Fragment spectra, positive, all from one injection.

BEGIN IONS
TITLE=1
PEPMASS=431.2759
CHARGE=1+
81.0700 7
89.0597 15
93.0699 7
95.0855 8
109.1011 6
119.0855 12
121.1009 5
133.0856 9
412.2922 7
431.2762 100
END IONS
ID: Likely formula C24H40O5 ([M+Na]+, ion C24H40NaO5+). Confidence 0.89. It comes off at 5.0 min.

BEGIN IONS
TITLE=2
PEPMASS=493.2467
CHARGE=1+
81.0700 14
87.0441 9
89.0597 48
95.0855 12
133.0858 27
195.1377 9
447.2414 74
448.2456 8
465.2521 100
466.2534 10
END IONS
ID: Mass differences fit CO to 465.2521, CH2O2 to 447.2414. By mass alone: 95.0855 C7H11+, 89.0597 C4H9O2+, 81.0700 C6H9+. Possible markers: 89.0597 (polyethylene glycol unit). It comes off at 5.0 min.

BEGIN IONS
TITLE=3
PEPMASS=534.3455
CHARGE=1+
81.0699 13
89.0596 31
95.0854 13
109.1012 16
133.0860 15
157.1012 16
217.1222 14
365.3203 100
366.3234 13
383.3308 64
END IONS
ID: Tentative composition C27H52NO7S+. A better scan would help confirm this. It comes off at 5.0 min.

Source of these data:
Organism or sample type: Homo sapiens
MS platform: Q Exactive
Study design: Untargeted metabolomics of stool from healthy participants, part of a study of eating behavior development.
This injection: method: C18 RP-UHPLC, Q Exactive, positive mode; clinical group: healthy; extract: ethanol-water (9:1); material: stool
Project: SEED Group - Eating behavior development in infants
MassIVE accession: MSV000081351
